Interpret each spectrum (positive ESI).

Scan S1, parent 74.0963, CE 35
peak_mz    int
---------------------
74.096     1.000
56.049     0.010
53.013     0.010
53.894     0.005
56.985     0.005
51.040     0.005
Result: Best ion formula, uncertain: C4H12N+. Possibly formed in the source. Retention time: 264 s.

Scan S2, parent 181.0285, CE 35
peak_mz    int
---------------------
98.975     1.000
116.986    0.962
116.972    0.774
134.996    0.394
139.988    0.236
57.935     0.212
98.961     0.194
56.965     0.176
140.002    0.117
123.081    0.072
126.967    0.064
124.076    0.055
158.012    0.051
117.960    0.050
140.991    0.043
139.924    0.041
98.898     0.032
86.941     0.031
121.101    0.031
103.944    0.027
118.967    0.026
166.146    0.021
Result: Reads as inorganic or metal-containing ion. Retention time: 266 s.

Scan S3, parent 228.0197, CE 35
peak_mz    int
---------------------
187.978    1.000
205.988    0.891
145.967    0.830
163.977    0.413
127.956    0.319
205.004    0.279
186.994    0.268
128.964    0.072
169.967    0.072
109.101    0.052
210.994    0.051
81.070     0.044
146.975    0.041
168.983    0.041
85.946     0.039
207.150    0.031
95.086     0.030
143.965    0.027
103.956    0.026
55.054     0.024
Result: Reads as inorganic or metal-containing ion. Retention time: 266 s.

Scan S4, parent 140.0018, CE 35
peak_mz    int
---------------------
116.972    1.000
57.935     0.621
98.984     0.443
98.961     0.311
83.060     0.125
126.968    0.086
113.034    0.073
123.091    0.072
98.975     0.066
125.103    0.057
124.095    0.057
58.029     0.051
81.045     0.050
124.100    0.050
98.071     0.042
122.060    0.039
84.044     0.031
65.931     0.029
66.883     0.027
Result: Reads as inorganic or metal-containing ion. The spectrum may be mixed. Retention time: 267 s.

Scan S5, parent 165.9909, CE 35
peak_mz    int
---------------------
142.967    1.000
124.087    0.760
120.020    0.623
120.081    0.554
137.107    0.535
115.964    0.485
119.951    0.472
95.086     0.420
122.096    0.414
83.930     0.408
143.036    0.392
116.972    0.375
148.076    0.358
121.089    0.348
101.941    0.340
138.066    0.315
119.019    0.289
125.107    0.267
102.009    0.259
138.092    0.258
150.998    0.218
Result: Formula: undetermined. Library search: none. Retention time: 268 s.

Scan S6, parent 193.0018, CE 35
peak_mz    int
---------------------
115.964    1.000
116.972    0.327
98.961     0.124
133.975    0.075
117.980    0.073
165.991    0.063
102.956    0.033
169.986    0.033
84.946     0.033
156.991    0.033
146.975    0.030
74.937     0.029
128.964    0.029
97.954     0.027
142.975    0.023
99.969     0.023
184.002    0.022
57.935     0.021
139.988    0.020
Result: Reads as inorganic or metal-containing ion. Retention time: 269 s.

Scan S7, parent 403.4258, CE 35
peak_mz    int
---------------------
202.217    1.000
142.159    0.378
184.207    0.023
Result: Fragments: 202.217 C12H28NO+, 142.159 C9H20N+. Best ion formula, uncertain: C24H55N2O2+. Retention time: 269 s.

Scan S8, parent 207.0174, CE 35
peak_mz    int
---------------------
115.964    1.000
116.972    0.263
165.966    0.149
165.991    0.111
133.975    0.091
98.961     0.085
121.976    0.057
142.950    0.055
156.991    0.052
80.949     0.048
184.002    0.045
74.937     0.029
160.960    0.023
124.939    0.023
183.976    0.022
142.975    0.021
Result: Reads as inorganic or metal-containing ion. Retention time: 270 s.

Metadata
Organism: Homo sapiens
Mass spectrometer: Thermo Orbitrap Fusion Lumos Tribrid
Sample: material: pre-infusion CD19 CAR-T cells; method: HILIC positive mode; clinical group: leukemia; sample source: CAR-T cells; outcome: Short term responders
Title: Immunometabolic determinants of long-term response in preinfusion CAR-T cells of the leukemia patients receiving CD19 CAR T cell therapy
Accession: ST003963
